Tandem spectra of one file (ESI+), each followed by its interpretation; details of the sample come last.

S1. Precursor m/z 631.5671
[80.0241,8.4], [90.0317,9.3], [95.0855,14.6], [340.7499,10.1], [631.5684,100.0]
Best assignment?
Tentative composition C41H75O4+.
Assigned peaks: m/z 631.5684 precursor | m/z 95.0855 C7H11+

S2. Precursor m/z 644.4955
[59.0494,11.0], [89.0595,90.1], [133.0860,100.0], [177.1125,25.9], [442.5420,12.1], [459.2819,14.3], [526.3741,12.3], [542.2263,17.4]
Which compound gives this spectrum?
C32H70NO11+; most likely C32H66O11 as [M+NH4]+. No structure assigned. Class: Organooxygen compounds.
Candidates for C32H66O11 [M+NH4]+, with the chance of each: CCCCCCCCCCCCOCCOCCOCCOCCOCCOCCOCCOCCOCCOCCO (0.37) | CC(C)CC(C)CC(CC(C)C)OCCOCCOCCOCCOCCOCCOCCOCCOCCOCCO (0.06) | CCCCCCCCCCC(C)OCCOCCOCCOCCOCCOCCOCCOCCOCCOCCO (in silico) (0.04) | something else (0.53)
Assigned peaks: m/z 459.2819 C20H43O11+ | m/z 177.1125 C8H17O4+ | m/z 133.0860 C6H13O3+ | m/z 89.0595 C4H9O2+ | m/z 59.0494 C3H7O+

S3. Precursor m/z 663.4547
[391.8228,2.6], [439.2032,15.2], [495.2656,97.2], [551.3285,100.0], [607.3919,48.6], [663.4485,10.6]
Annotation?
Likely Tris(2,4-di-tert-butylphenyl)phosphate, CC(C)(C)c1ccc(OP(=O)(Oc2ccc(C(C)(C)C)cc2C(C)(C)C)Oc2ccc(C(C)(C)C)cc2C(C)(C)C)c(C(C)(C)C)c1 (C42H63O4P, [M+H]+). Class: Organic phosphoric acids and derivatives.
Candidates for C42H63O4P [M+H]+, with the chance of each: Tris(2,4-di-tert-butylphenyl)phosphate, CC(C)(C)c1ccc(OP(=O)(Oc2ccc(C(C)(C)C)cc2C(C)(C)C)Oc2ccc(C(C)(C)C)cc2C(C)(C)C)c(C(C)(C)C)c1 (0.80) | tris(3,5-ditert-butylphenyl) phosphate, CC(C)(C)c1cc(OP(=O)(Oc2cc(C(C)(C)C)cc(C(C)(C)C)c2)Oc2cc(C(C)(C)C)cc(C(C)(C)C)c2)cc(C(C)(C)C)c1 (0.04) | something else (0.16)
Assigned peaks: m/z 663.4485 precursor | m/z 607.3919 C38H56O4P+ loss of C4H8 | m/z 551.3285 C34H48O4P+ | m/z 495.2656 C30H40O4P+ | m/z 439.2032 C26H32O4P+

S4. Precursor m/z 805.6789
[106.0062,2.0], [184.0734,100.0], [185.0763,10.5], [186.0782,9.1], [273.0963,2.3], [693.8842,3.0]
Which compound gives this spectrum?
Tentative composition C45H94N2O7P+.
Assigned peaks: m/z 184.0734 C5H15NO4P+

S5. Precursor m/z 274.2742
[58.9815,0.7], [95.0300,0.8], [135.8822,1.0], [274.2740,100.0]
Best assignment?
Tentative composition C16H36NO2+.

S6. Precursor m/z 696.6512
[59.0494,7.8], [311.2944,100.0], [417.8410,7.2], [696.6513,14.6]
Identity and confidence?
Tentative composition C43H86NO5+.
Assigned peaks: m/z 696.6513 precursor | m/z 311.2944 C20H39O2+ | m/z 59.0494 C3H7O+

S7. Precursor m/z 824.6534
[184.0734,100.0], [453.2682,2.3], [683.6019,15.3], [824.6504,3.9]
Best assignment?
C48H91NO7P+; most likely C48H90NO7P as [M+H]+. No structure assigned. Class: Glycerophospholipids.
Assigned peaks: m/z 824.6504 precursor | m/z 184.0734 C5H15NO4P+

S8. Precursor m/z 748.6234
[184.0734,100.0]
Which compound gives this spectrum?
Likely the lipid PC O-34:0 (C42H86NO7P, [M+H]+). A better scan would help confirm this.
Assigned peaks: m/z 184.0734 C5H15NO4P+

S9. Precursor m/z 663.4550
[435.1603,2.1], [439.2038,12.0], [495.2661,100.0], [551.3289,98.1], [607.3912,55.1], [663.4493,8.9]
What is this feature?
Likely Tris(2,4-di-tert-butylphenyl)phosphate, CC(C)(C)c1ccc(OP(=O)(Oc2ccc(C(C)(C)C)cc2C(C)(C)C)Oc2ccc(C(C)(C)C)cc2C(C)(C)C)c(C(C)(C)C)c1 (C42H63O4P, [M+H]+). Class: Organic phosphoric acids and derivatives.
Candidates for C42H63O4P [M+H]+, with the chance of each: Tris(2,4-di-tert-butylphenyl)phosphate, CC(C)(C)c1ccc(OP(=O)(Oc2ccc(C(C)(C)C)cc2C(C)(C)C)Oc2ccc(C(C)(C)C)cc2C(C)(C)C)c(C(C)(C)C)c1 (0.80) | tris(3,5-ditert-butylphenyl) phosphate, CC(C)(C)c1cc(OP(=O)(Oc2cc(C(C)(C)C)cc(C(C)(C)C)c2)Oc2cc(C(C)(C)C)cc(C(C)(C)C)c2)cc(C(C)(C)C)c1 (0.04) | something else (0.16)
Assigned peaks: m/z 663.4493 precursor | m/z 607.3912 C38H56O4P+ loss of C4H8 | m/z 551.3289 C34H48O4P+ | m/z 495.2661 C30H40O4P+ | m/z 439.2038 C26H32O4P+

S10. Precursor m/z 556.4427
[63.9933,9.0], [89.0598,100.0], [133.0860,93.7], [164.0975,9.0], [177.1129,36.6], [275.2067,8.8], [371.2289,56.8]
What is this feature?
[M+NH4]+ of C28H58O9; probably Octaethylene glycol monododecyl ether, CCCCCCCCCCCCOCCOCCOCCOCCOCCOCCOCCOCCO or a near isomer. Class: Organooxygen compounds.
Candidates for C28H58O9 [M+NH4]+, with the chance of each: Octaethylene glycol monododecyl ether, CCCCCCCCCCCCOCCOCCOCCOCCOCCOCCOCCOCCO (0.75) | something else (0.25)
Assigned peaks: m/z 371.2289 C16H35O9+ | m/z 177.1129 C8H17O4+ | m/z 133.0860 C6H13O3+ | m/z 89.0598 C4H9O2+

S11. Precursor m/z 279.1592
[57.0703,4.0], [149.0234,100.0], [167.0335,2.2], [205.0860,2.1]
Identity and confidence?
[M+H]+ of C16H22O4; best candidate, uncertain: MEHP, CCCCC(CC)COC(=O)c1ccccc1C(=O)O. Class: Benzene and substituted derivatives.
Candidates for C16H22O4 [M+H]+, with the chance of each: MEHP, CCCCC(CC)COC(=O)c1ccccc1C(=O)O (0.65) | Octyl hydrogen phthalate, CCCCCCCCOC(=O)c1ccccc1C(=O)O (0.04) | something else (0.31)
Assigned peaks: m/z 149.0234 C8H5O3+

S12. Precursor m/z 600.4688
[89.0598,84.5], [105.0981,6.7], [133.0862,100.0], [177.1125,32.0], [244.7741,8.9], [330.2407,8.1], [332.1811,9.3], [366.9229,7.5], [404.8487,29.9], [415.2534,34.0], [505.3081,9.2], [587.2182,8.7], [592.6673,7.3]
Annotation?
Tentatively Polidocanol, CCCCCCCCCCCCOCCOCCOCCOCCOCCOCCOCCOCCOCCO or a related isomer (C30H62O10, [M+NH4]+). Class: Organooxygen compounds.
Candidates for C30H62O10 [M+NH4]+, with the chance of each: Polidocanol, CCCCCCCCCCCCOCCOCCOCCOCCOCCOCCOCCOCCOCCO (0.70) | something else (0.30)
Assigned peaks: m/z 415.2534 C18H39O10+ | m/z 177.1125 C8H17O4+ | m/z 133.0862 C6H13O3+ | m/z 89.0598 C4H9O2+

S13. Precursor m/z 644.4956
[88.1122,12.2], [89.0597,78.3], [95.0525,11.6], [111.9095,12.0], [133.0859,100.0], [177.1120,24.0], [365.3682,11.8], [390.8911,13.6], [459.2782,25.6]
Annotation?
C32H70NO11+; most likely C32H66O11 as [M+NH4]+. No structure assigned. Class: Organooxygen compounds.
Candidates for C32H66O11 [M+NH4]+, with the chance of each: CCCCCCCCCCCCOCCOCCOCCOCCOCCOCCOCCOCCOCCOCCO (0.37) | CC(C)CC(C)CC(CC(C)C)OCCOCCOCCOCCOCCOCCOCCOCCOCCOCCO (0.06) | CCCCCCCCCCC(C)OCCOCCOCCOCCOCCOCCOCCOCCOCCOCCO (in silico) (0.04) | something else (0.53)
Assigned peaks: m/z 459.2782 C20H43O11+ | m/z 177.1120 C8H17O4+ | m/z 133.0859 C6H13O3+ | m/z 89.0597 C4H9O2+

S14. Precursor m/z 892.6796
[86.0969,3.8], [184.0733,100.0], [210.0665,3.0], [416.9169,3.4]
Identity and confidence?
Likely the lipid PC 44:5 (C52H94NO8P, [M+H]+).
Assigned peaks: m/z 184.0733 C5H15NO4P+

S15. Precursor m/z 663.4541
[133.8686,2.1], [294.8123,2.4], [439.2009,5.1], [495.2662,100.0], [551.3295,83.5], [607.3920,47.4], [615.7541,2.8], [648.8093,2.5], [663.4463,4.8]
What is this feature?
Likely Tris(2,4-di-tert-butylphenyl)phosphate, CC(C)(C)c1ccc(OP(=O)(Oc2ccc(C(C)(C)C)cc2C(C)(C)C)Oc2ccc(C(C)(C)C)cc2C(C)(C)C)c(C(C)(C)C)c1 (C42H63O4P, [M+H]+). Class: Organic phosphoric acids and derivatives.
Candidates for C42H63O4P [M+H]+, with the chance of each: Tris(2,4-di-tert-butylphenyl)phosphate, CC(C)(C)c1ccc(OP(=O)(Oc2ccc(C(C)(C)C)cc2C(C)(C)C)Oc2ccc(C(C)(C)C)cc2C(C)(C)C)c(C(C)(C)C)c1 (0.80) | tris(3,5-ditert-butylphenyl) phosphate, CC(C)(C)c1cc(OP(=O)(Oc2cc(C(C)(C)C)cc(C(C)(C)C)c2)Oc2cc(C(C)(C)C)cc(C(C)(C)C)c2)cc(C(C)(C)C)c1 (0.04) | something else (0.16)
Assigned peaks: m/z 663.4463 precursor | m/z 607.3920 C38H56O4P+ loss of C4H8 | m/z 551.3295 C34H48O4P+ | m/z 495.2662 C30H40O4P+

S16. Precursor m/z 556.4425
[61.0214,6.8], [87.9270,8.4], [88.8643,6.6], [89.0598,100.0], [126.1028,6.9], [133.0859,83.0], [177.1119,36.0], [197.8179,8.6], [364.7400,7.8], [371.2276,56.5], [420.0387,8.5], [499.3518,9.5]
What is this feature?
[M+NH4]+ of C28H58O9; probably Octaethylene glycol monododecyl ether, CCCCCCCCCCCCOCCOCCOCCOCCOCCOCCOCCOCCO or a near isomer. Class: Organooxygen compounds.
Candidates for C28H58O9 [M+NH4]+, with the chance of each: Octaethylene glycol monododecyl ether, CCCCCCCCCCCCOCCOCCOCCOCCOCCOCCOCCOCCO (0.74) | something else (0.26)
Assigned peaks: m/z 371.2276 C16H35O9+ | m/z 177.1119 C8H17O4+ | m/z 133.0859 C6H13O3+ | m/z 89.0598 C4H9O2+

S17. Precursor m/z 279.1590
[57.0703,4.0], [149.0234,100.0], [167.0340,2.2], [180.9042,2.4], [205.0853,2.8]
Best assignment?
Tentatively Dibutyl phthalate, CCCCOC(=O)c1ccccc1C(=O)OCCCC or a related isomer (C16H22O4, [M+H]+). Class: Benzene and substituted derivatives.
Candidates for C16H22O4 [M+H]+, with the chance of each: Dibutyl phthalate, CCCCOC(=O)c1ccccc1C(=O)OCCCC (0.67) | Diisobutyl phthalate, CC(C)COC(=O)c1ccccc1C(=O)OCC(C)C (0.09) | something else (0.24)
Assigned peaks: m/z 149.0234 C8H5O3+ | m/z 57.0703 C4H9+

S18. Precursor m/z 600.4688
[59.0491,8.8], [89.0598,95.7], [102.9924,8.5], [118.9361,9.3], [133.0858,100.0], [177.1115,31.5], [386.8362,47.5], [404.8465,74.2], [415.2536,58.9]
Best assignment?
[M+NH4]+ of C30H62O10; probably Polidocanol, CCCCCCCCCCCCOCCOCCOCCOCCOCCOCCOCCOCCOCCO or a near isomer. Class: Organooxygen compounds.
Candidates for C30H62O10 [M+NH4]+, with the chance of each: Polidocanol, CCCCCCCCCCCCOCCOCCOCCOCCOCCOCCOCCOCCOCCO (0.88) | something else (0.12)
Assigned peaks: m/z 415.2536 C18H39O10+ | m/z 177.1115 C8H17O4+ | m/z 133.0858 C6H13O3+ | m/z 89.0598 C4H9O2+ | m/z 59.0491 C3H7O+

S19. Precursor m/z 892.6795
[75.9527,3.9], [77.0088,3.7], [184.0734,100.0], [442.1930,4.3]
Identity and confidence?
C52H95NO8P+; most likely C52H94NO8P as [M+H]+. No structure assigned. Class: Glycerophospholipids.
Assigned peaks: m/z 184.0734 C5H15NO4P+

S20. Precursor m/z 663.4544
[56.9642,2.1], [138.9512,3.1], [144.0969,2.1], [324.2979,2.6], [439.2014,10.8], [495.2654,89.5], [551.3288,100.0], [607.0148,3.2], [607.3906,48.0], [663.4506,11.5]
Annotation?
Likely Tris(2,4-di-tert-butylphenyl)phosphate, CC(C)(C)c1ccc(OP(=O)(Oc2ccc(C(C)(C)C)cc2C(C)(C)C)Oc2ccc(C(C)(C)C)cc2C(C)(C)C)c(C(C)(C)C)c1 (C42H63O4P, [M+H]+). Class: Organic phosphoric acids and derivatives.
Candidates for C42H63O4P [M+H]+, with the chance of each: Tris(2,4-di-tert-butylphenyl)phosphate, CC(C)(C)c1ccc(OP(=O)(Oc2ccc(C(C)(C)C)cc2C(C)(C)C)Oc2ccc(C(C)(C)C)cc2C(C)(C)C)c(C(C)(C)C)c1 (0.80) | tris(3,5-ditert-butylphenyl) phosphate, CC(C)(C)c1cc(OP(=O)(Oc2cc(C(C)(C)C)cc(C(C)(C)C)c2)Oc2cc(C(C)(C)C)cc(C(C)(C)C)c2)cc(C(C)(C)C)c1 (0.04) | something else (0.16)
Assigned peaks: m/z 663.4506 precursor | m/z 607.3906 C38H56O4P+ loss of C4H8 | m/z 551.3288 C34H48O4P+ | m/z 495.2654 C30H40O4P+

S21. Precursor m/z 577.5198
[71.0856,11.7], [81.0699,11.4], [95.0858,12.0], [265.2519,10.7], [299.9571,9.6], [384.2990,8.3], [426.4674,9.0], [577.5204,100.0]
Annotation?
Tentative composition C37H69O4+. Class: Glycerolipids.
Assigned peaks: m/z 577.5204 precursor | m/z 265.2519 C18H33O+ | m/z 95.0858 C7H11+ | m/z 81.0699 C6H9+ | m/z 71.0856 C5H11+

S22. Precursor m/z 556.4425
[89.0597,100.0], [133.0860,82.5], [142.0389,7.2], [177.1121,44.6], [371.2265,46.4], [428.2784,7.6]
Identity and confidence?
[M+NH4]+ of C28H58O9; probably Octaethylene glycol monododecyl ether, CCCCCCCCCCCCOCCOCCOCCOCCOCCOCCOCCOCCO or a near isomer. Class: Organooxygen compounds.
Candidates for C28H58O9 [M+NH4]+, with the chance of each: Octaethylene glycol monododecyl ether, CCCCCCCCCCCCOCCOCCOCCOCCOCCOCCOCCOCCO (0.75) | something else (0.25)
Assigned peaks: m/z 371.2265 C16H35O9+ | m/z 177.1121 C8H17O4+ | m/z 133.0860 C6H13O3+ | m/z 89.0597 C4H9O2+

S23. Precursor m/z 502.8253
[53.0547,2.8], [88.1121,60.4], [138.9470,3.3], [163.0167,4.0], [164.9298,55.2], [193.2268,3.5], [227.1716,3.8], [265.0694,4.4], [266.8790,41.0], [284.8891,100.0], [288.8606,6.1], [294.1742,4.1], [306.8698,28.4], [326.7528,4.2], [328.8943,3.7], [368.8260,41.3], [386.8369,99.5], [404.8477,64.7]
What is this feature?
Likely inorganic or metal-containing ion.

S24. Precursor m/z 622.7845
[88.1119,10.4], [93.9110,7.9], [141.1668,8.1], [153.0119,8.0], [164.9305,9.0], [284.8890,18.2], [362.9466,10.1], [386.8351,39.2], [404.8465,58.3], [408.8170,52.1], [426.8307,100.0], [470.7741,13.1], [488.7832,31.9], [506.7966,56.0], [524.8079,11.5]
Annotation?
Likely inorganic or metal-containing ion.

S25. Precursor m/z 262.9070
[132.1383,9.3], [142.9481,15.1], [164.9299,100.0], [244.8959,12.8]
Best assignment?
Likely inorganic or metal-containing ion.

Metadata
Organism or sample type: Homo sapiens
MS platform: Thermo Q Exactive Orbitrap
Study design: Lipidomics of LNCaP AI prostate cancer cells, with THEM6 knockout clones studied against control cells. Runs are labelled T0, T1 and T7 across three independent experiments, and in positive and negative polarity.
Extract: butanol-methanol (1:1)
Material: LNCaP AI cells
Method: positive polarity, reversed-phase C18
Strain: LNCaP AI
Run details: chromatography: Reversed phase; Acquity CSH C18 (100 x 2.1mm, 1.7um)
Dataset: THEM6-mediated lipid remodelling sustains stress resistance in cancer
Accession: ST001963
